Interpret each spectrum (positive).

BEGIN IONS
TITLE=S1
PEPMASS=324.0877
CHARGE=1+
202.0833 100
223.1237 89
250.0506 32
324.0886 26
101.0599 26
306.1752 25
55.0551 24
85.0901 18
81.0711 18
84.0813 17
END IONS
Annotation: Low-mass fragments fit 101.0599 C5H9O2+, 84.0813 C5H10N+. Retention time: 191 s.

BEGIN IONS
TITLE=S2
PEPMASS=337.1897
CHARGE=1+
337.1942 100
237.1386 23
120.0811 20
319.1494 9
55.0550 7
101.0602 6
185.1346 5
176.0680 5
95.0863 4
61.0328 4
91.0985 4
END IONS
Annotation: Low-mass fragments fit 120.0811 C8H10N+, 101.0602 C5H9O2+, 95.0863 C7H11+. Retention time: 208 s.

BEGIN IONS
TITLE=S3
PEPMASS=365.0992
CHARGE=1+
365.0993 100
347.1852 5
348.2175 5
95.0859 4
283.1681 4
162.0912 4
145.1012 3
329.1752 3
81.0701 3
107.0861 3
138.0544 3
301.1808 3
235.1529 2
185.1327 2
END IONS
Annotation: Best ion formula, uncertain: C19H18NaO6+. This ion alone may not settle the call. Retention time: 211 s.

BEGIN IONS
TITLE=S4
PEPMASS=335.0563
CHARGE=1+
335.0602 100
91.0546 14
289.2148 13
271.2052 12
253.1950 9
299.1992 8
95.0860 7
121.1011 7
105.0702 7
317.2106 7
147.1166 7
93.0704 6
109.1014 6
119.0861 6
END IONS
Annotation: Low-mass fragments fit 121.1011 C9H13+, 119.0861 C9H11+, 109.1014 C8H13+, 105.0702 C8H9+, 95.0860 C7H11+, 93.0704 C7H9+, 91.0546 C7H7+. Retention time: 218 s.

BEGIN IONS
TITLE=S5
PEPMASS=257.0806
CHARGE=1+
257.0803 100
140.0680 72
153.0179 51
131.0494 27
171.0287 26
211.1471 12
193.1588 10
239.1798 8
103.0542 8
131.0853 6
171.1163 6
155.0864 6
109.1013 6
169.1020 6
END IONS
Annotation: Likely formula C15H12O4 ([M+H]+, ion C15H13O4+). Retention time: 223 s.

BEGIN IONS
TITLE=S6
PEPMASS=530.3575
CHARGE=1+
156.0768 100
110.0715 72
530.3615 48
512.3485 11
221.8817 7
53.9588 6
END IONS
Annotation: Likely His-CDCA, CC(CCC(=O)NC(Cc1cnc[nH]1)C(=O)O)C1CCC2C3C(O)CC4CC(O)CCC4(C)C3CCC12C or a close isomer (C30H47N3O5, [M+H]+). Likely class: Steroids and steroid derivatives. Retention time: 238 s.
Annotated peaks: 530.3615 = precursor | 512.3485 = C30H46N3O4+ loss of H2O | 156.0768 = C6H10N3O2+ | 110.0715 = C5H8N3+

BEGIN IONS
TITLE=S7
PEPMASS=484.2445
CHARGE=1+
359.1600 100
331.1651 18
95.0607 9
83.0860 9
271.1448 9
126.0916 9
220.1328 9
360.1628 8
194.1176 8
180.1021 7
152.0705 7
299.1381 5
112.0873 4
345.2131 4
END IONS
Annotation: Ion formula C26H34N3O6+; adduct and structure open. Likely class: Tetrapyrroles and derivatives. This scan alone may not settle the call. Retention time: 245 s.
Annotated peaks: 359.1600 = C19H23N2O5+ loss of C7H11NO | 331.1651 = C18H23N2O4+ loss of C8H11NO2 | 271.1448 = C16H19N2O2+ | 220.1328 = C13H18NO2+ | 194.1176 = C11H16NO2+ | 180.1021 = C10H14NO2+ | 152.0705 = C8H10NO2+ | 126.0916 = C7H12NO+ | 95.0607 = C5H7N2+ | 83.0860 = C6H11+

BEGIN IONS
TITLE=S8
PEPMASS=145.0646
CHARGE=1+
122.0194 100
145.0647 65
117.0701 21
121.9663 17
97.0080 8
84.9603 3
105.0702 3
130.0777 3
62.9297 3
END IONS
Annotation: Ion formula C10H9O+; adduct and structure open. This scan alone may not settle the call. Retention time: 254 s.

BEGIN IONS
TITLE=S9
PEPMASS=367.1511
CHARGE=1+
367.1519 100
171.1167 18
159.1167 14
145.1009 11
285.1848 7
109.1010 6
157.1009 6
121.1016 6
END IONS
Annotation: Best ion formula, uncertain: C20H24NaO5+. Retention time: 299 s.
Possible structures for C20H24O5 [M+Na]+ (probability): 0.11 C=C(C)C1CCC23COC4(OO2)C2=C(C(=O)C(C)=CC1C23)C(O)C4C | 0.89 other
Annotated peaks: 367.1519 = precursor | 171.1167 = C13H15+ loss of C7H9NaO5 | 159.1167 = C12H15+ | 157.1009 = C12H13+ | 145.1009 = C11H13+ | 121.1016 = C9H13+ | 109.1010 = C8H13+

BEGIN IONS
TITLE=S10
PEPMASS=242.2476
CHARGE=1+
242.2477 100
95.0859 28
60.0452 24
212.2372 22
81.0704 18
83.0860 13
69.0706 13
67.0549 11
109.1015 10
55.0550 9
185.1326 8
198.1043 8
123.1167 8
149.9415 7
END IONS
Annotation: Likely formula C15H31NO ([M+H]+, ion C15H32NO+). Retention time: 301 s.
Possible structures for C15H31NO [M+H]+ (probability): 0.40 2-aminopentadec-4-en-1-ol, CCCCCCCCCCC=CCC(N)CO | 0.04 2-oxopentadecanylammonium chloride, CCCCCCCCCCCCCC(=O)CN | 0.56 other
Annotated peaks: 242.2477 = precursor | 212.2372 = C14H30N+ loss of CH2O | 123.1167 = C9H15+ loss of C6H17NO | 109.1015 = C8H13+ loss of C7H19NO | 95.0859 = C7H11+ loss of C8H21NO | 83.0860 = C6H11+ loss of C9H21NO | 81.0704 = C6H9+ loss of C9H23NO | 69.0706 = C5H9+ loss of C10H23NO | 67.0549 = C5H7+ loss of C10H25NO | 60.0452 = C2H6NO+ loss of C13H26 | 55.0550 = C4H7+ loss of C11H25NO

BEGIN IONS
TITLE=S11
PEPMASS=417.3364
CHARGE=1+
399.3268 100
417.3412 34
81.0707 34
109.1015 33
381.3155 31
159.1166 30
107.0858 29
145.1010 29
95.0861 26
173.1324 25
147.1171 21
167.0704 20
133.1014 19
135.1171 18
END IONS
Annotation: Likely Latimerol, CC(CCCC(CO)CO)C1CCC2C3C(O)CC4CC(O)CCC4(C)C3CC(O)C12C or a close isomer (C27H48O5, [M+H-2H2O]+). Likely class: Steroids and steroid derivatives. Retention time: 303 s.
Possible structures (probability): 0.20 Secalciferol, C=C1CCC(O)CC1=CC=C1CCCC2(C)C1CCC2C(C)CCC(O)C(C)(C)O as [M+H]+ | 0.08 3alpha,7alpha,12alpha-trihydroxy-5beta-cholestan-26-al, CC(C=O)CCCC(C)C1CCC2C3C(O)CC4CC(O)CCC4(C)C3CC(O)C12C as [M+H-H2O]+ | 0.06 Latimerol, CC(CCCC(CO)CO)C1CCC2C3C(O)CC4CC(O)CCC4(C)C3CC(O)C12C as [M+H-2H2O]+ | 0.05 Calcitriol, C=C1C(=CC=C2CCCC3(C)C2CCC3C(C)CCCC(C)(C)O)CC(O)CC1O as [M+H]+ | 0.03 epoxy-7alpha-hydroxycholesterol, CC(CCC1OC1(C)C)C1CCC2C3C(O)C=C4CC(O)CCC4(C)C3CCC12C as [M+H]+ | 0.58 other
Annotated peaks: 417.3412 = precursor | 399.3268 = C27H43O2+ loss of H2O | 381.3155 = C27H41O+ loss of 2 H2O | 173.1324 = C13H17+ | 167.0704 = C9H11O3+ | 159.1166 = C12H15+ | 147.1171 = C11H15+ | 145.1010 = C11H13+ | 135.1171 = C10H15+ | 133.1014 = C10H13+ | 109.1015 = C8H13+ | 107.0858 = C8H11+ | 95.0861 = C7H11+ | 81.0707 = C6H9+

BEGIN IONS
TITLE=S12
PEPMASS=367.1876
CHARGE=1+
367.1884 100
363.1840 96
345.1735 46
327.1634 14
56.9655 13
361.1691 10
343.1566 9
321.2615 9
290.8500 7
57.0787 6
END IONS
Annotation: Best ion formula, uncertain: C21H28NaO4+. This scan alone may not settle the call. Some main peaks are unassigned, so the spectrum may be mixed. Retention time: 316 s.

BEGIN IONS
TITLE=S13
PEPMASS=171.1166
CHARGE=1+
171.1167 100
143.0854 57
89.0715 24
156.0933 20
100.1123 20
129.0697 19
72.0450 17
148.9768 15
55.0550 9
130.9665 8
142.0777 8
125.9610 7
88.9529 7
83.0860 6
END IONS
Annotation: Ion formula C13H15+; adduct and structure open. This scan alone may not settle the call. Retention time: 318 s.
Annotated peaks: 171.1167 = precursor | 156.0933 = C12H12+• | 143.0854 = C11H11+ loss of C2H4 | 142.0777 = C11H10+• | 129.0697 = C10H9+ loss of C3H6 | 83.0860 = C6H11+ loss of C7H4 | 55.0550 = C4H7+ loss of C9H8

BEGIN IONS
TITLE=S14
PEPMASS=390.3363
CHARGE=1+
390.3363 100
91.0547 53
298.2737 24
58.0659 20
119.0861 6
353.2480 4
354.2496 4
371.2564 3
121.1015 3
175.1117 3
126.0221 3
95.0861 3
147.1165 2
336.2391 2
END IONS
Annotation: Likely formula C25H44NO2 ([M]+, ion C25H44NO2+). Likely class: Benzene and substituted derivatives. Retention time: 332 s.
Possible structures for C25H44NO2 [M]+ (probability): 0.20 C[N+](C)(CCCCCCCCCCCCCCCC(=O)O)Cc1ccccc1 (in silico) | 0.03 COC(=O)CCCCCCCCCCCCCC[N+](C)(C)Cc1ccccc1 (in silico) | 0.77 other
Annotated peaks: 390.3363 = precursor | 298.2737 = C18H36NO2+ loss of C7H8 | 175.1117 = C12H15O+ | 147.1165 = C11H15+ | 121.1015 = C9H13+ | 119.0861 = C9H11+ | 95.0861 = C7H11+ | 91.0547 = C7H7+ | 58.0659 = C3H8N+

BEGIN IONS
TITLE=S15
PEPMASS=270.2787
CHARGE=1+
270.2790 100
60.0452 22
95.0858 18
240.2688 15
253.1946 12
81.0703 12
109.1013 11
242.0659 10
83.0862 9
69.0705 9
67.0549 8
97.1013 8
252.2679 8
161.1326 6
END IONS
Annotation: Likely formula C17H35NO ([M+H]+, ion C17H36NO+). Retention time: 339 s.
Possible structures for C17H35NO [M+H]+ (probability): 0.23 2-aminoheptadec-3-en-1-ol, CCCCCCCCCCCCCC=CC(N)CO | 0.04 1-deoxymethyl-3-dehydrosphinganine, CCCCCCCCCCCCCCCC(=O)CN | 0.73 other
Annotated peaks: 270.2790 = precursor | 240.2688 = C16H34N+ loss of CH2O | 109.1013 = C8H13+ loss of C9H23NO | 97.1013 = C7H13+ loss of C10H23NO | 95.0858 = C7H11+ loss of C10H25NO | 83.0862 = C6H11+ loss of C11H25NO | 81.0703 = C6H9+ loss of C11H27NO | 69.0705 = C5H9+ | 67.0549 = C5H7+ | 60.0452 = C2H6NO+

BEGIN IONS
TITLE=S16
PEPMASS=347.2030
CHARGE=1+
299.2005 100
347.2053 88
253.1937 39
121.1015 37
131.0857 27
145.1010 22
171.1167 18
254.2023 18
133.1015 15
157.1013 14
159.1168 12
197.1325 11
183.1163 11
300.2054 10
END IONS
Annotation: Mass differences fit CH4S to 299.2005. Low-mass fragments fit 171.1167 C13H15+, 159.1168 C12H15+, 157.1013 C12H13+, 145.1010 C11H13+, 133.1015 C10H13+, 131.0857 C10H11+, 121.1015 C9H13+. Retention time: 353 s.

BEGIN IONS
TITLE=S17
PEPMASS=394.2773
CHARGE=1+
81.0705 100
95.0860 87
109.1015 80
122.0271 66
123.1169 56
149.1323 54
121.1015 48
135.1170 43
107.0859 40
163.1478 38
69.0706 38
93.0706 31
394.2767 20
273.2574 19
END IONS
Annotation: [M+H]+ of C23H39NO2S; best candidate, uncertain: S-geranylgeranyl-cysteine, CC(C)=CCCC(C)=CCCC(C)=CCCC(C)=CCSCC(N)C(=O)O. Likely class: Prenol lipids. Retention time: 381 s.
Possible structures for C23H39NO2S [M+H]+ (probability): 0.58 S-geranylgeranyl-cysteine, CC(C)=CCCC(C)=CCCC(C)=CCCC(C)=CCSCC(N)C(=O)O | 0.06 CC(C)=CCCC(C)=CCC(C=C(C)CCC=C(C)C)SCC(N)C(=O)O | 0.05 CC(C)=CCCC(C)=CCCC(C)=CCCC(C)=CCNC(CS)C(=O)O | 0.03 CC(C)=CCCC(C)=CCCC(C)=CCCC(C)=CCOC(=O)C(N)CS | 0.28 other
Annotated peaks: 394.2767 = precursor | 273.2574 = C20H33+ loss of C3H7NO2S | 163.1478 = C12H19+ | 149.1323 = C11H17+ | 135.1170 = C10H15+ | 123.1169 = C9H15+ | 122.0271 = C3H8NO2S+ | 121.1015 = C9H13+ | 109.1015 = C8H13+ | 107.0859 = C8H11+ | 95.0860 = C7H11+ | 93.0706 = C7H9+ | 81.0705 = C6H9+ | 69.0706 = C5H9+

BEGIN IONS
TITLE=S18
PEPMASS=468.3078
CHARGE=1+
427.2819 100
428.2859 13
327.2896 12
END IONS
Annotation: Mass differences fit C2H8NO4P to 327.2896. Ranked ion formulas (unconfirmed): C22H47NO7P+ (score 0.65, explains 67%). If C22H47NO7P+: fragment formulas: 427.2819 C20H44O7P+, 327.2896 C20H39O3+. Retention time: 383 s.

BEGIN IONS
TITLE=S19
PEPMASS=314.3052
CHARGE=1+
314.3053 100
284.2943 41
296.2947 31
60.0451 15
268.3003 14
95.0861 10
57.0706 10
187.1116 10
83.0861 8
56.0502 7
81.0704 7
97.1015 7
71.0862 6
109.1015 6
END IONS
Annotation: Ion formula C19H40NO2+; adduct and structure open. Retention time: 387 s.
Possible structures for C19H39NO2 [M+H]+ (probability): 0.10 2-amino-1-hydroxynonadecan-3-one, CCCCCCCCCCCCCCCCC(=O)C(N)CO | 0.90 other
Annotated peaks: 314.3053 = precursor | 296.2947 = C19H38NO+ loss of H2O | 268.3003 = C18H38N+ loss of CH2O2 | 109.1015 = C8H13+ | 97.1015 = C7H13+ | 95.0861 = C7H11+ | 83.0861 = C6H11+ | 81.0704 = C6H9+ | 71.0862 = C5H11+ | 60.0451 = C2H6NO+ | 57.0706 = C4H9+ | 56.0502 = C3H6N+

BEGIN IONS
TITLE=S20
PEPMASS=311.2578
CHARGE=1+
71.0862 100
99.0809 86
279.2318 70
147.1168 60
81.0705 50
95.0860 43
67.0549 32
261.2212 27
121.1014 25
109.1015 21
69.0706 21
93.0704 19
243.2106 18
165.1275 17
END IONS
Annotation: Tentatively the lipid FA 18:2;O methyl ester (C19H34O3, [M+H]+). Retention time: 392 s.
Annotated peaks: 279.2318 = C18H31O2+ loss of CH4O | 261.2212 = C18H29O+ loss of CH6O2 | 243.2106 = C18H27+ loss of CH8O3 | 165.1275 = C11H17O+ loss of C8H18O2 | 147.1168 = C11H15+ loss of C8H20O3 | 121.1014 = C9H13+ loss of C10H22O3 | 109.1015 = C8H13+ | 99.0809 = C6H11O+ | 95.0860 = C7H11+ | 93.0704 = C7H9+ | 81.0705 = C6H9+ | 71.0862 = C5H11+ | 69.0706 = C5H9+ | 67.0549 = C5H7+

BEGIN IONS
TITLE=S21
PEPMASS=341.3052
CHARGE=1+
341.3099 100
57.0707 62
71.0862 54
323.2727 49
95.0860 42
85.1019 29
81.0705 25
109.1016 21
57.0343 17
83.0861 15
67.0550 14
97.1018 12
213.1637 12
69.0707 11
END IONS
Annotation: Low-mass fragments fit 109.1016 C8H13+, 97.1018 C7H13+, 95.0860 C7H11+, 83.0861 C6H11+, 81.0705 C6H9+, 71.0862 C5H11+. Retention time: 400 s.

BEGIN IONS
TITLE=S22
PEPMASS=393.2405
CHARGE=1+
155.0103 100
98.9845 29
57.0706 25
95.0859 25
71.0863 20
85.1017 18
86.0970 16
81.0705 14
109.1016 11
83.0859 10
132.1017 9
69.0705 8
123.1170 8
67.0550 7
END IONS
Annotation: Low-mass fragments fit 123.1170 C9H15+, 109.1016 C8H13+, 95.0859 C7H11+, 86.0970 C5H12N+, 85.1017 C6H13+, 83.0859 C6H11+, 81.0705 C6H9+, 69.0705 C5H9+. Retention time: 401 s.

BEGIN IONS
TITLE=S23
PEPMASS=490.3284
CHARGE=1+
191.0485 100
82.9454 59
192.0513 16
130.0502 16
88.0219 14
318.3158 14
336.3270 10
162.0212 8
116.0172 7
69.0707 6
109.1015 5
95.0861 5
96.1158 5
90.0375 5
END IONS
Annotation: Low-mass fragments fit 130.0502 C5H8NO3+, 109.1015 C8H13+. Retention time: 403 s.

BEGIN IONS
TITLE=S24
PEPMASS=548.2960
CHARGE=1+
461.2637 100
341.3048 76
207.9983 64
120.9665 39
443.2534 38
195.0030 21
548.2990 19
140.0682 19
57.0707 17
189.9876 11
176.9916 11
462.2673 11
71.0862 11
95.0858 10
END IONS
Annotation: Tentatively the lipid LPS 18:0 (C24H48NO9P, [M+Na]+). Retention time: 404 s.
Annotated peaks: 548.2990 = precursor | 461.2637 = C21H43NaO7P+ loss of C3H5NO2 | 443.2534 = C21H41NaO6P+ loss of C3H7NO3 | 341.3048 = C21H41O3+ | 207.9983 = C3H8NNaO6P+ | 195.0030 = C3H9NaO6P+ | 189.9876 = C3H6NNaO5P+ | 140.0682 = C5H11NNaO2+ | 95.0858 = C7H11+ | 71.0862 = C5H11+ | 57.0707 = C4H9+

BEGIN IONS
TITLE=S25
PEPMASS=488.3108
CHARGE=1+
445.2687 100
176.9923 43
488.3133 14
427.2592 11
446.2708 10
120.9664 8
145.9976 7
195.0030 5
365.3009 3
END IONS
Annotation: Probably LPE O-18:1, C23H48NO6P, as [M+Na]+. Retention time: 420 s.
Annotated peaks: 488.3133 = precursor | 445.2687 = C21H43NaO6P+ loss of C2H5N | 427.2592 = C21H41NaO5P+ loss of C2H7NO | 195.0030 = C3H9NaO6P+ | 176.9923 = C3H7NaO5P+ | 145.9976 = C2H6NNaO3P+

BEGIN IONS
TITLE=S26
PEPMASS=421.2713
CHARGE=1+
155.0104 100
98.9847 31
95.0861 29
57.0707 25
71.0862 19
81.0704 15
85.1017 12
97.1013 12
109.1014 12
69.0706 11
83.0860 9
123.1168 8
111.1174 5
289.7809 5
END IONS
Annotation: Best ion formula, uncertain: C21H42O6P+. Likely class: Glycerophospholipids. Retention time: 447 s.
Possible structures for C21H41O6P [M+H]+ (probability): 0.41 CPA(18:0/0:0), CCCCCCCCCCCCCCCCCC(=O)OCC1COP(=O)(O)O1 | 0.59 other
Annotated peaks: 155.0104 = C3H8O5P+ | 123.1168 = C9H15+ | 111.1174 = C8H15+ | 109.1014 = C8H13+ | 98.9847 = H4O4P+ | 97.1013 = C7H13+ | 95.0861 = C7H11+ | 85.1017 = C6H13+ | 83.0860 = C6H11+ | 81.0704 = C6H9+ | 71.0862 = C5H11+ | 69.0706 = C5H9+ | 57.0707 = C4H9+

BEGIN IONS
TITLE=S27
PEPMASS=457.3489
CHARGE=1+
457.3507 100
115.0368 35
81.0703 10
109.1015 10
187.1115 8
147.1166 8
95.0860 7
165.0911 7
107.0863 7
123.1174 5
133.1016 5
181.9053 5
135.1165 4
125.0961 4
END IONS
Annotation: Low-mass fragments fit 147.1166 C11H15+, 133.1016 C10H13+, 125.0961 C8H13O+, 123.1174 C9H15+, 109.1015 C8H13+, 107.0863 C8H11+, 95.0860 C7H11+, 81.0703 C6H9+. Retention time: 453 s.

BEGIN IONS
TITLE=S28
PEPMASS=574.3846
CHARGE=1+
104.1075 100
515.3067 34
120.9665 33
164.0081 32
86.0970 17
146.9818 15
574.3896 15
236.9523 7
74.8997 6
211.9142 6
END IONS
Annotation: Likely formula C28H58NO7P ([M+Na]+, ion C28H58NNaO7P+). Likely class: Glycerophospholipids. Retention time: 454 s.
Possible structures for C28H58NO7P [M+Na]+ (probability): 0.06 CC(C)CCCCCCCCCCCCCC(C)CC(=O)OCC(O)COP(=O)([O-])OCC[N+](C)(C)C | 0.05 CCCCCCCCCCCCCCCCOC(C)(C)C(COP(=O)([O-])OCC[N+](C)(C)C)OC(C)=O | 0.89 other
Annotated peaks: 574.3896 = precursor | 164.0081 = C2H8NNaO4P+ | 146.9818 = C2H5NaO4P+ | 104.1075 = C5H14NO+ | 86.0970 = C5H12N+

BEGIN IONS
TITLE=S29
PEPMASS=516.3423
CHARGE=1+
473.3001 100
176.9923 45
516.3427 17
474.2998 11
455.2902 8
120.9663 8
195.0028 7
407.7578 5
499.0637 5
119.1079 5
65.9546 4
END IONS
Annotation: Probably LPE O-20:1, C25H52NO6P, as [M+Na]+. Retention time: 460 s.
Annotated peaks: 516.3427 = precursor | 473.3001 = C23H47NaO6P+ loss of C2H5N | 455.2902 = C23H45NaO5P+ loss of C2H7NO | 195.0028 = C3H9NaO6P+ | 176.9923 = C3H7NaO5P+ | 119.1079 = C6H15O2+

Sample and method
Species: Rattus norvegicus
MS platform: Q Exactive
Sample metadata: treatment: control diet; material: feces; time: time point 2; latitude and longitude as deposited: 42.06 N, 87.67 W; extract: methanol-water methanol-water (1:1); method: C18 reverse phase, positive mode, Q Exactive; strain: Sprague Dawley
Title: ONR Primary - Stool and Plasma
Accession: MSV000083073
